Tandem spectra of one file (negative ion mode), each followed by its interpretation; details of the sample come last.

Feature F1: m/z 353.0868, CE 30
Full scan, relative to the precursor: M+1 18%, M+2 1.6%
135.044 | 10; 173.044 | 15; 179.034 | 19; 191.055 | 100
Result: [M-H]- of C16H18O9, probably Chlorogenic Acid, O=C(C=Cc1ccc(O)c(O)c1)OC1CC(O)(C(=O)O)CC(O)C1O. (p = 0.84). It comes off at 807 s.
Peaks: m/z 135.044 C8H7O2- (*C=Cc1ccc(O)c(O)c1); m/z 173.044 C7H9O5- (*C1CC(O)(C(=O)O)CC(O)C1O); m/z 179.034 C9H7O4- caffeate; m/z 191.055 C7H11O6- quinate
Structure candidates for C16H18O9 [M-H]-, most likely first: Chlorogenic Acid, O=C(C=Cc1ccc(O)c(O)c1)OC1CC(O)(C(=O)O)CC(O)C1O (84%); Cryptochlorogenic acid, O=C(C=Cc1ccc(O)c(O)c1)OC1C(O)CC(O)(C(=O)O)CC1O (4%); other (12%)

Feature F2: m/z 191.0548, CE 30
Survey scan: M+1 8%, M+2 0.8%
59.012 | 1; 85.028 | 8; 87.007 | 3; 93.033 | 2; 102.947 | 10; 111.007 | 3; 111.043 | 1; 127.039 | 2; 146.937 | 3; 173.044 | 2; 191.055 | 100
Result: The ion is C7H11O6-. Likely class: Organooxygen compounds. May be an in-source fragment. (p = 1.00). It comes off at 809 s.
Peaks: m/z 59.012 C2H3O2- (C5H8O4 lost); m/z 85.028 C4H5O2- (C3H6O4 lost); m/z 87.007 C3H3O3- (C4H8O3 lost); m/z 93.033 C6H5O- (CH6O5 lost); m/z 111.007 C5H3O3- (C2H8O3 lost); m/z 111.043 C6H7O2- (CH4O4 lost); m/z 127.039 C6H7O3- (CH2O2 + H2O lost); m/z 173.044 C7H9O5- (H2O lost); m/z 191.055 C7H11O6- (precursor)

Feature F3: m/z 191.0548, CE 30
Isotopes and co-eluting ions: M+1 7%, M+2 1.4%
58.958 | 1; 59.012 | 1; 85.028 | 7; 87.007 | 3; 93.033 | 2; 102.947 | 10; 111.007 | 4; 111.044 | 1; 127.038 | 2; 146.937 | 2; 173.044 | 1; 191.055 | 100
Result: The ion is C7H11O6-. May be an in-source fragment. (p = 1.00). It comes off at 812 s.
Peaks: m/z 59.012 C2H3O2- (C5H8O4 lost); m/z 85.028 C4H5O2- (C3H6O4 lost); m/z 87.007 C3H3O3- (C4H8O3 lost); m/z 93.033 C6H5O- (CH6O5 lost); m/z 111.007 C5H3O3- (C2H8O3 lost); m/z 111.044 C6H7O2- (CH4O4 lost); m/z 127.038 C6H7O3- (CH2O2 + H2O lost); m/z 173.044 C7H9O5- (H2O lost); m/z 191.055 C7H11O6- (precursor)

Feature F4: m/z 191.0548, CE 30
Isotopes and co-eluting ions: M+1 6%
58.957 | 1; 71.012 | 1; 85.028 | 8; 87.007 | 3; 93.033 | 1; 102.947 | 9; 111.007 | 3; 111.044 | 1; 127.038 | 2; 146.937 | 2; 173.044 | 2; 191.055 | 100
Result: The ion is C7H11O6-. (p = 1.00). It comes off at 815 s.
Peaks: m/z 71.012 C3H3O2- (C4H8O4 lost); m/z 85.028 C4H5O2- (C3H6O4 lost); m/z 87.007 C3H3O3- (C4H8O3 lost); m/z 93.033 C6H5O- (CH6O5 lost); m/z 111.007 C5H3O3- (C2H8O3 lost); m/z 111.044 C6H7O2- (CH4O4 lost); m/z 127.038 C6H7O3- (CH2O2 + H2O lost); m/z 173.044 C7H9O5- (H2O lost); m/z 191.055 C7H11O6- (precursor)

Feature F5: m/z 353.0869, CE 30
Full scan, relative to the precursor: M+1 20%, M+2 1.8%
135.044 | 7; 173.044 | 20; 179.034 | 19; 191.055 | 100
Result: [M-H]- of C16H18O9, probably Chlorogenic Acid, O=C(C=Cc1ccc(O)c(O)c1)OC1CC(O)(C(=O)O)CC(O)C1O. (p = 0.87). It comes off at 817 s.
Peaks: m/z 135.044 C8H7O2- (*C=Cc1ccc(O)c(O)c1); m/z 173.044 C7H9O5- (*C1CC(O)(C(=O)O)CC(O)C1O); m/z 179.034 C9H7O4- caffeate; m/z 191.055 C7H11O6- quinate
Structure candidates for C16H18O9 [M-H]-, most likely first: Chlorogenic Acid, O=C(C=Cc1ccc(O)c(O)c1)OC1CC(O)(C(=O)O)CC(O)C1O (87%); other (13%)

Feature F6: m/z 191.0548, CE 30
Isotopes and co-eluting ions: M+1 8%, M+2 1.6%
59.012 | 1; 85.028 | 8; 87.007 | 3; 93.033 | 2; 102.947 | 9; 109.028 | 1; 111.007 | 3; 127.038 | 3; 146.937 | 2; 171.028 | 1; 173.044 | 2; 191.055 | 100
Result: The ion is C7H11O6-. (p = 1.00). It comes off at 818 s.
Peaks: m/z 59.012 C2H3O2- (C5H8O4 lost); m/z 85.028 C4H5O2- (C3H6O4 lost); m/z 87.007 C3H3O3- (C4H8O3 lost); m/z 93.033 C6H5O- (CH6O5 lost); m/z 109.028 C6H5O2- (CH6O4 lost); m/z 111.007 C5H3O3- (C2H8O3 lost); m/z 127.038 C6H7O3- (CH2O2 + H2O lost); m/z 173.044 C7H9O5- (H2O lost); m/z 191.055 C7H11O6- (precursor)

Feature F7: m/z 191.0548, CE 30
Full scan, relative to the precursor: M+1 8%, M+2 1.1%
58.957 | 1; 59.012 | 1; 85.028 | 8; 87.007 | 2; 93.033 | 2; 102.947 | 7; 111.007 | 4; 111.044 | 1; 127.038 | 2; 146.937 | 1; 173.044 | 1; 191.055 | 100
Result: [M-H]- of C7H12O6, probably Quinic acid, O=C(O)C1(O)CC(O)C(O)C(O)C1. (p = 0.90). It comes off at 821 s.
Peaks: m/z 59.012 C2H3O2- acetate or sugar cross-ring ion; m/z 85.028 C4H5O2- (C3H6O4 lost); m/z 87.007 C3H3O3- (C4H8O3 lost); m/z 93.033 C6H5O- (CH6O5 lost); m/z 111.007 C5H3O3- (C2H8O3 lost); m/z 111.044 C6H7O2- (CH4O4 lost); m/z 127.038 C6H7O3- (CH2O2 + H2O lost); m/z 173.044 C7H9O5- (H2O lost); m/z 191.055 C7H11O6- (precursor)
Structure candidates for C7H12O6 [M-H]-, most likely first: Quinic acid, O=C(O)C1(O)CC(O)C(O)C(O)C1 (90%); other (10%)

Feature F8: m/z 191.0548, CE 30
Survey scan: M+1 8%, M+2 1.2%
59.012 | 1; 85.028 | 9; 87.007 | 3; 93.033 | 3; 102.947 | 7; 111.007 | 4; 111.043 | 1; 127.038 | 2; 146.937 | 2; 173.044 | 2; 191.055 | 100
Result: [M-H]- of C7H12O6, probably Quinic acid, O=C(O)C1(O)CC(O)C(O)C(O)C1. Likely class: Organooxygen compounds. (p = 0.89). It comes off at 824 s.
Peaks: m/z 59.012 C2H3O2- acetate or sugar cross-ring ion; m/z 85.028 C4H5O2- (C3H6O4 lost); m/z 87.007 C3H3O3- (C4H8O3 lost); m/z 93.033 C6H5O- (CH6O5 lost); m/z 111.007 C5H3O3- (C2H8O3 lost); m/z 111.043 C6H7O2- (CH4O4 lost); m/z 127.038 C6H7O3- (CH2O2 + H2O lost); m/z 173.044 C7H9O5- (H2O lost); m/z 191.055 C7H11O6- (precursor)
Structure candidates for C7H12O6 [M-H]-, most likely first: Quinic acid, O=C(O)C1(O)CC(O)C(O)C(O)C1 (89%); other (11%)

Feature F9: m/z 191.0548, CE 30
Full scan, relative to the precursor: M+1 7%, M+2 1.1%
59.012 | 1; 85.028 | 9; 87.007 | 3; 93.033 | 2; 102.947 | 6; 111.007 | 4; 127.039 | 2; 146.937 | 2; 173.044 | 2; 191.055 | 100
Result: [M-H]- of C7H12O6, probably Quinic acid, O=C(O)C1(O)CC(O)C(O)C(O)C1. (p = 0.89). It comes off at 828 s.
Peaks: m/z 59.012 C2H3O2- acetate or sugar cross-ring ion; m/z 85.028 C4H5O2- (C3H6O4 lost); m/z 87.007 C3H3O3- (C4H8O3 lost); m/z 93.033 C6H5O- (CH6O5 lost); m/z 111.007 C5H3O3- (C2H8O3 lost); m/z 127.039 C6H7O3- (CH2O2 + H2O lost); m/z 173.044 C7H9O5- (H2O lost); m/z 191.055 C7H11O6- (precursor)
Structure candidates for C7H12O6 [M-H]-, most likely first: Quinic acid, O=C(O)C1(O)CC(O)C(O)C(O)C1 (89%); other (11%)

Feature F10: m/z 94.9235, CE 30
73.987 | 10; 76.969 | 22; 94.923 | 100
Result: Reads as inorganic or metal-containing ion. This scan alone may not settle the call. (p = 0.78). It comes off at 831 s.

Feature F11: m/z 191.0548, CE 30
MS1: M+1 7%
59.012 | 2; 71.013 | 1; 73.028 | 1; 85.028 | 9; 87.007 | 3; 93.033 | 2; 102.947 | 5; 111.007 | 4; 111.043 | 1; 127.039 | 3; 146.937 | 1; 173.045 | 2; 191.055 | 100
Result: [M-H]- of C7H12O6, probably Quinic acid, O=C(O)C1(O)CC(O)C(O)C(O)C1. Likely class: Organooxygen compounds. (p = 0.88). It comes off at 831 s.
Peaks: m/z 59.012 C2H3O2- acetate or sugar cross-ring ion; m/z 71.013 C3H3O2- (C4H8O4 lost); m/z 73.028 C3H5O2- (C4H6O4 lost); m/z 85.028 C4H5O2- (C3H6O4 lost); m/z 87.007 C3H3O3- (C4H8O3 lost); m/z 93.033 C6H5O- (CH6O5 lost); m/z 111.007 C5H3O3- (C2H8O3 lost); m/z 111.043 C6H7O2- (CH4O4 lost); m/z 127.039 C6H7O3- (CH2O2 + H2O lost); m/z 173.045 C7H9O5- (H2O lost); m/z 191.055 C7H11O6- (precursor)
Structure candidates for C7H12O6 [M-H]-, most likely first: Quinic acid, O=C(O)C1(O)CC(O)C(O)C(O)C1 (88%); other (12%)

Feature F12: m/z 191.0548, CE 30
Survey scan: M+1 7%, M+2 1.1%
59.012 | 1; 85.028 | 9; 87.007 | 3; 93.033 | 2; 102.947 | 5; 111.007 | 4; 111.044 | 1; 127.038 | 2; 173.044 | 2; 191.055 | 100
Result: [M-H]- of C7H12O6, probably Quinic acid, O=C(O)C1(O)CC(O)C(O)C(O)C1. Likely class: Organooxygen compounds. (p = 0.87). It comes off at 834 s.
Peaks: m/z 59.012 C2H3O2- acetate or sugar cross-ring ion; m/z 85.028 C4H5O2- (C3H6O4 lost); m/z 87.007 C3H3O3- (C4H8O3 lost); m/z 93.033 C6H5O- (CH6O5 lost); m/z 111.007 C5H3O3- (C2H8O3 lost); m/z 111.044 C6H7O2- (CH4O4 lost); m/z 127.038 C6H7O3- (CH2O2 + H2O lost); m/z 173.044 C7H9O5- (H2O lost); m/z 191.055 C7H11O6- (precursor)
Structure candidates for C7H12O6 [M-H]-, most likely first: Quinic acid, O=C(O)C1(O)CC(O)C(O)C(O)C1 (87%); other (13%)

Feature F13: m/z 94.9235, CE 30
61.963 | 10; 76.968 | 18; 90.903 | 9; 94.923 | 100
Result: Reads as inorganic or metal-containing ion. This scan alone may not settle the call. (p = 0.78). It comes off at 837 s.

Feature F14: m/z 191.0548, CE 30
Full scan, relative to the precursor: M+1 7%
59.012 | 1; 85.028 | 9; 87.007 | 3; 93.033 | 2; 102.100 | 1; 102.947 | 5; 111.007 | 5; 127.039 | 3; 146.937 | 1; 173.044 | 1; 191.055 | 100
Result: [M-H]- of C7H12O6, probably Quinic acid, O=C(O)C1(O)CC(O)C(O)C(O)C1. Likely class: Organooxygen compounds. (p = 0.87). It comes off at 837 s.
Peaks: m/z 59.012 C2H3O2- acetate or sugar cross-ring ion; m/z 85.028 C4H5O2- (C3H6O4 lost); m/z 87.007 C3H3O3- (C4H8O3 lost); m/z 93.033 C6H5O- (CH6O5 lost); m/z 111.007 C5H3O3- (C2H8O3 lost); m/z 127.039 C6H7O3- (CH2O2 + H2O lost); m/z 173.044 C7H9O5- (H2O lost); m/z 191.055 C7H11O6- (precursor)
Structure candidates for C7H12O6 [M-H]-, most likely first: Quinic acid, O=C(O)C1(O)CC(O)C(O)C(O)C1 (87%); other (13%)

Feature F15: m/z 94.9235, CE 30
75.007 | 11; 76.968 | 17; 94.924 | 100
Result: Reads as inorganic or metal-containing ion. This scan alone may not settle the call. (p = 0.78). It comes off at 840 s.

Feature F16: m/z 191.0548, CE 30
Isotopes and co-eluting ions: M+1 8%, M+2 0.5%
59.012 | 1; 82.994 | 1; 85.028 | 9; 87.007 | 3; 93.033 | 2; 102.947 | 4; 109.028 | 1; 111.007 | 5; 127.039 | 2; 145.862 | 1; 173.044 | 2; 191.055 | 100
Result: [M-H]- of C7H12O6, probably Quinic acid, O=C(O)C1(O)CC(O)C(O)C(O)C1. (p = 0.85). It comes off at 841 s.
Peaks: m/z 59.012 C2H3O2- acetate or sugar cross-ring ion; m/z 85.028 C4H5O2- (C3H6O4 lost); m/z 87.007 C3H3O3- (C4H8O3 lost); m/z 93.033 C6H5O- (CH6O5 lost); m/z 109.028 C6H5O2- (CH6O4 lost); m/z 111.007 C5H3O3- (C2H8O3 lost); m/z 127.039 C6H7O3- (CH2O2 + H2O lost); m/z 173.044 C7H9O5- (H2O lost); m/z 191.055 C7H11O6- (precursor)
Structure candidates for C7H12O6 [M-H]-, most likely first: Quinic acid, O=C(O)C1(O)CC(O)C(O)C(O)C1 (85%); other (15%)

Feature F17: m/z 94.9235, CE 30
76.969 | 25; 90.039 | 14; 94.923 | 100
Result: Reads as inorganic or metal-containing ion. This scan alone may not settle the call. (p = 0.78). It comes off at 846 s.

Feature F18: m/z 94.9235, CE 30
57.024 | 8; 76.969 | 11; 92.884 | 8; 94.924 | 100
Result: Reads as inorganic or metal-containing ion. This scan alone may not settle the call. (p = 0.78). It comes off at 849 s.

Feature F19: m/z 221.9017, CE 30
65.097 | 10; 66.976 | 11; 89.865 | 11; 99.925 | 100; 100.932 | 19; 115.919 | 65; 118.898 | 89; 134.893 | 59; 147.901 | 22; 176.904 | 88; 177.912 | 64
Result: Reads as inorganic or metal-containing ion. (p = 0.80). It comes off at 854 s.

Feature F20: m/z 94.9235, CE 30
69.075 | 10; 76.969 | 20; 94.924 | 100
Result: Reads as inorganic or metal-containing ion. This scan alone may not settle the call. (p = 0.78). It comes off at 856 s.

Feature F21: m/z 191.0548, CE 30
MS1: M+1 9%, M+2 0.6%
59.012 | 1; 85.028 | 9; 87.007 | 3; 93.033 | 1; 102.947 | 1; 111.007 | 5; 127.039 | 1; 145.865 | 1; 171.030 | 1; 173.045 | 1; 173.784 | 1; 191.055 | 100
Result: [M-H]- of C7H12O6, probably Quinic acid, O=C(O)C1(O)CC(O)C(O)C(O)C1. Likely class: Organooxygen compounds. This scan alone may not settle the call. (p = 0.76). It comes off at 856 s.
Peaks: m/z 59.012 C2H3O2- acetate or sugar cross-ring ion; m/z 85.028 C4H5O2- (C3H6O4 lost); m/z 87.007 C3H3O3- (C4H8O3 lost); m/z 93.033 C6H5O- (CH6O5 lost); m/z 111.007 C5H3O3- (C2H8O3 lost); m/z 127.039 C6H7O3- (CH2O2 + H2O lost); m/z 173.045 C7H9O5- (H2O lost); m/z 191.055 C7H11O6- (precursor)
Structure candidates for C7H12O6 [M-H]-, most likely first: Quinic acid, O=C(O)C1(O)CC(O)C(O)C(O)C1 (76%); other (24%)

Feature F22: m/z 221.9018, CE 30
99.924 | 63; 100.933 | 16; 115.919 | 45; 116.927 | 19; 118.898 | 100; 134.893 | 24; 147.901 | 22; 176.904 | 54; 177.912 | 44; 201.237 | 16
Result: Reads as inorganic or metal-containing ion. (p = 0.80). It comes off at 857 s.

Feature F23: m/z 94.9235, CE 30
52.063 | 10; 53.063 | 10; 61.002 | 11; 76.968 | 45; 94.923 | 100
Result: Reads as inorganic or metal-containing ion. This scan alone may not settle the call. (p = 0.77). It comes off at 859 s.

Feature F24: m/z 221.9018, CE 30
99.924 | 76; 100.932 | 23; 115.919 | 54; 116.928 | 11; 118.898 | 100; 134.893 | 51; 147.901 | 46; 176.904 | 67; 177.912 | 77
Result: Reads as inorganic or metal-containing ion. (p = 0.80). It comes off at 861 s.

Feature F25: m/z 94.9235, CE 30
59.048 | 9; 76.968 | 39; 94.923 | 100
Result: Reads as inorganic or metal-containing ion. This scan alone may not settle the call. (p = 0.77). It comes off at 862 s.

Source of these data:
Species: Homo sapiens
MS platform: Thermo Q Exactive Plus Orbitrap
Method: HILIC, negative mode
Material: jejunum lumen supernatant
Time: time point 13
This injection: factor: Time point 13
Data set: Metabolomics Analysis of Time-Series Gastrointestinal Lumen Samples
